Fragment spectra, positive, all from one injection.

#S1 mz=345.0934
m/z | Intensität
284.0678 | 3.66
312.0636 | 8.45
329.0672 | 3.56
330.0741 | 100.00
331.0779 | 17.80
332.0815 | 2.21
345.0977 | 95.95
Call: Tentative composition C18H17O7+. A better scan would help confirm this. (p = 0.73). Elutes at 11.2 min.

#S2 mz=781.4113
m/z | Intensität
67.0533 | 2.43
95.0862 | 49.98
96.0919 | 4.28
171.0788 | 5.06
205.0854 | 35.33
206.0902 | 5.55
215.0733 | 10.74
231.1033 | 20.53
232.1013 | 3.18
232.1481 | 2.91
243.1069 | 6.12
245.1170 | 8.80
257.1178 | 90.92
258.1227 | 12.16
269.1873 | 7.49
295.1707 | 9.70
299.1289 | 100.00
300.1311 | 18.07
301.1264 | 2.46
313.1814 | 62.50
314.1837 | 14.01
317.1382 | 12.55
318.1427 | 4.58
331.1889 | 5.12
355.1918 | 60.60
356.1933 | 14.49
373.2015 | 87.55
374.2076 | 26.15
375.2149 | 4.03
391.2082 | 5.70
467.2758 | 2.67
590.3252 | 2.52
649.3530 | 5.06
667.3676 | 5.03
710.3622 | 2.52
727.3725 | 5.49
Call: Tentative composition C44H61O12+. (p = 0.82). Elutes at 11.5 min.
Peak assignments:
- m/z 95.0862 C7H11+
- m/z 171.0788 C12H11O+
- m/z 205.0854 C12H13O3+
- m/z 231.1033 C14H15O3+
- m/z 243.1069 C8H19O8+
- m/z 245.1170 C15H17O3+
- m/z 257.1178 C16H17O3+
- m/z 269.1873 C19H25O+
- m/z 295.1707 C20H23O2+
- m/z 299.1289 C18H19O4+
- m/z 313.1814 C20H25O3+
- m/z 317.1382 C18H21O5+
- m/z 331.1889 C20H27O4+
- m/z 373.2015 C22H29O5+
- m/z 375.2149 C22H31O5+
- m/z 727.3725 C40H55O12+

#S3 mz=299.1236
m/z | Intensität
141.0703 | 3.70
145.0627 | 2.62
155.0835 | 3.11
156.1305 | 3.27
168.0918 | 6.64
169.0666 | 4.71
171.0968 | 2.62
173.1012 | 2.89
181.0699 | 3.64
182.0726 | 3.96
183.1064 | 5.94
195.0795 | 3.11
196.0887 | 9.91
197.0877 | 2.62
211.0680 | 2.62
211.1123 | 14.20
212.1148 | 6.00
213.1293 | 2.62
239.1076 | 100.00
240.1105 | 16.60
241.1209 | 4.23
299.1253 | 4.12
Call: Tentative composition C18H19O4+. (p = 0.56). Elutes at 11.5 min.
Peak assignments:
- m/z 169.0666 C12H9O+
- m/z 211.1123 C15H15O+
- m/z 239.1076 C16H15O2+
- m/z 241.1209 C16H17O2+
- m/z 299.1253 C18H19O4+ (precursor)

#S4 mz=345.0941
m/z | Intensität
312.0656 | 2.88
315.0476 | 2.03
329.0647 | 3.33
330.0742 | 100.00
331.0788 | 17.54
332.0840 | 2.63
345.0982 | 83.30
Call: Tentative composition C18H17O7+. A better scan would help confirm this. (p = 0.68). Elutes at 11.1 min.

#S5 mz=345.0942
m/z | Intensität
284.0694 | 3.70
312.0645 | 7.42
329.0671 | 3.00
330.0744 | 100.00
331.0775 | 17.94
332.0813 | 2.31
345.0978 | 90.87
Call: Tentative composition C18H17O7+. A better scan would help confirm this. (p = 0.73). Elutes at 11.2 min.

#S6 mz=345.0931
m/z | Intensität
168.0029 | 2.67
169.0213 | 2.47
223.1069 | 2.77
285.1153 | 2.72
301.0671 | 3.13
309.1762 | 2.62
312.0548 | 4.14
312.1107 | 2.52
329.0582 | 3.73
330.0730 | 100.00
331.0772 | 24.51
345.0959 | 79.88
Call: Tentative composition C18H17O7+. A better scan would help confirm this. (p = 0.68). Elutes at 11.1 min.

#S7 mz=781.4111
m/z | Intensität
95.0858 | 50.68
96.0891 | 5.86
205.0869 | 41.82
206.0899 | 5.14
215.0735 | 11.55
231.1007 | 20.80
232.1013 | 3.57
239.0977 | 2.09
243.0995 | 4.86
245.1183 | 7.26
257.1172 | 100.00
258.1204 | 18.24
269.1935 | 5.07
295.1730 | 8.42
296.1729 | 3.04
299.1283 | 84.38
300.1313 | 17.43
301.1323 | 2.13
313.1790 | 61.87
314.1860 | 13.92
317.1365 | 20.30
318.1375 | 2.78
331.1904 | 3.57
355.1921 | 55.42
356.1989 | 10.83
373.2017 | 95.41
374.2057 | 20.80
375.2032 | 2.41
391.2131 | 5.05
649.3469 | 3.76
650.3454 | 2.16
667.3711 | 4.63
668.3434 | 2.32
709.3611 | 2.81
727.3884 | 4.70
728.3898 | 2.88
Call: Tentative composition C44H61O12+. (p = 0.82). Elutes at 11.5 min.
Peak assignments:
- m/z 95.0858 C7H11+
- m/z 205.0869 C12H13O3+
- m/z 215.0735 C6H15O8+
- m/z 231.1007 C14H15O3+
- m/z 243.0995 C15H15O3+
- m/z 245.1183 C15H17O3+
- m/z 257.1172 C16H17O3+
- m/z 295.1730 C13H27O7+
- m/z 299.1283 C18H19O4+
- m/z 313.1790 C20H25O3+
- m/z 317.1365 C18H21O5+
- m/z 373.2017 C22H29O5+
- m/z 391.2131 C22H31O6+
- m/z 667.3711 C35H55O12+
- m/z 727.3884 C44H55O9+

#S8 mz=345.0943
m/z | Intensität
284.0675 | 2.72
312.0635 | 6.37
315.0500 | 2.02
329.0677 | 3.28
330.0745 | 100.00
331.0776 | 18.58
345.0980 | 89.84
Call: Tentative composition C18H17O7+. A better scan would help confirm this. (p = 0.70). Elutes at 11.1 min.

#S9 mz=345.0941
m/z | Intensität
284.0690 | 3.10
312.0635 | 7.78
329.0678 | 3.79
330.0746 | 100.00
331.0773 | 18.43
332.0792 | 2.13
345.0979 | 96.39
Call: Tentative composition C18H17O7+. A better scan would help confirm this. (p = 0.73). Elutes at 11.2 min.

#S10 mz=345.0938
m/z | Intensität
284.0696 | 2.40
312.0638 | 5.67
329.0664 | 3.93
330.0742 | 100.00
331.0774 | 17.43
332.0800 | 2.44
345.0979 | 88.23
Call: Tentative composition C18H17O7+. A better scan would help confirm this. (p = 0.70). Elutes at 11.1 min.

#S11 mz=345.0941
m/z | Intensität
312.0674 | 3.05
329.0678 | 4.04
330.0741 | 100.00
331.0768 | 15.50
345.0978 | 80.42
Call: Tentative composition C18H17O7+. A better scan would help confirm this. (p = 0.68). Elutes at 11.1 min.
Peak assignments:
- m/z 329.0678 C17H13O7+
- m/z 345.0978 C18H17O7+ (precursor)

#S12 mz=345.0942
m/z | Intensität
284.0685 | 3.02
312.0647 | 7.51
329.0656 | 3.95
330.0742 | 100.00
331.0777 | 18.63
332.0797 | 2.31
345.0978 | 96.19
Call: Tentative composition C18H17O7+. A better scan would help confirm this. (p = 0.72). Elutes at 11.2 min.

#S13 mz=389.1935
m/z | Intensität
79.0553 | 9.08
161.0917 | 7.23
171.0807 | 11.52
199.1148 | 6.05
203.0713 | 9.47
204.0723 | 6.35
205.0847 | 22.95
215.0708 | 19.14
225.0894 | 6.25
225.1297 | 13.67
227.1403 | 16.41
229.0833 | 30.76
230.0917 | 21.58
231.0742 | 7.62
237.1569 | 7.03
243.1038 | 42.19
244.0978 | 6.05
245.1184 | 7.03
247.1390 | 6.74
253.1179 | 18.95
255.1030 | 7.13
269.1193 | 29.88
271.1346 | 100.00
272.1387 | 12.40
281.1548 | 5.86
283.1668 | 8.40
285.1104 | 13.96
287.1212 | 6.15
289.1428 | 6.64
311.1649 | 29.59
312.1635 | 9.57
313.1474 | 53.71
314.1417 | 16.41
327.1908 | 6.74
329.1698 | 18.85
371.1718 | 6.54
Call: Tentative composition C22H29O6+. A better scan would help confirm this. (p = 0.69). Elutes at 11.4 min.
Peak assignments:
- m/z 79.0553 C6H7+
- m/z 171.0807 C12H11O+
- m/z 203.0713 C12H11O3+
- m/z 205.0847 C12H13O3+
- m/z 215.0708 C13H11O3+
- m/z 225.0894 C15H13O2+
- m/z 225.1297 C16H17O+
- m/z 227.1403 C16H19O+
- m/z 229.0833 C14H13O3+
- m/z 243.1038 C15H15O3+
- m/z 245.1184 C15H17O3+
- m/z 255.1030 C16H15O3+
- m/z 269.1193 C17H17O3+
- m/z 271.1346 C17H19O3+
- m/z 281.1548 C19H21O2+
- m/z 283.1668 C19H23O2+
- m/z 285.1104 C17H17O4+
- m/z 289.1428 C17H21O4+
- m/z 311.1649 C20H23O3+
Ranked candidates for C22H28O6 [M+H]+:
- CC(=O)OC1CCC2(C)C(=C(O)C(=O)c3cc(C(C)(C)O)c(O)cc32)C1(C)C (0.13)
- something else (0.87)

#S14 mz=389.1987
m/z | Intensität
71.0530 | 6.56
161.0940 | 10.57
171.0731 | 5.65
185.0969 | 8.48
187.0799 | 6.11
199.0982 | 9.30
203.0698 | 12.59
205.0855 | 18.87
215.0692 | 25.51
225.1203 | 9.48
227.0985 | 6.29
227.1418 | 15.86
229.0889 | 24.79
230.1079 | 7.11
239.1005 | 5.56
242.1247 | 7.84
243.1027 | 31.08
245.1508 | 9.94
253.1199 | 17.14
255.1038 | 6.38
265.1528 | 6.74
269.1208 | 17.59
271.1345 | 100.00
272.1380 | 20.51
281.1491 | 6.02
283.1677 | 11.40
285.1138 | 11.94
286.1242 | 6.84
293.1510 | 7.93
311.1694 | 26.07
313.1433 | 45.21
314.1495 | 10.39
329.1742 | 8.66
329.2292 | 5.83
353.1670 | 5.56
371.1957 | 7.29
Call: Tentative composition C22H29O6+. A better scan would help confirm this. (p = 0.68). Elutes at 11.4 min.
Peak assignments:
- m/z 185.0969 C13H13O+
- m/z 199.0982 C10H15O4+
- m/z 203.0698 C12H11O3+
- m/z 205.0855 C12H13O3+
- m/z 215.0692 C13H11O3+
- m/z 227.1418 C16H19O+
- m/z 243.1027 C15H15O3+
- m/z 245.1508 C16H21O2+
- m/z 253.1199 C17H17O2+
- m/z 255.1038 C16H15O3+
- m/z 271.1345 C17H19O3+
- m/z 283.1677 C19H23O2+
- m/z 285.1138 C17H17O4+
- m/z 293.1510 C20H21O2+
- m/z 313.1433 C19H21O4+
- m/z 329.1742 C20H25O4+
Ranked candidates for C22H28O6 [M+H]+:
- CC(=O)OC1CCC2(C)C(=C(O)C(=O)c3cc(C(C)(C)O)c(O)cc32)C1(C)C (0.13)
- something else (0.87)

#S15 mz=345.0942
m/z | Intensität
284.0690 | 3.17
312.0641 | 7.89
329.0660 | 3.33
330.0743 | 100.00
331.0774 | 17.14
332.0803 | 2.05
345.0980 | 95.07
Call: Tentative composition C18H17O7+. A better scan would help confirm this. (p = 0.72). Elutes at 11.2 min.

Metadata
Species: Eremophila glabra
Instrument: micrOTOF-Q II
Phylogenetic clade: h14
Material: leaf extract
Setting: eremean
Title: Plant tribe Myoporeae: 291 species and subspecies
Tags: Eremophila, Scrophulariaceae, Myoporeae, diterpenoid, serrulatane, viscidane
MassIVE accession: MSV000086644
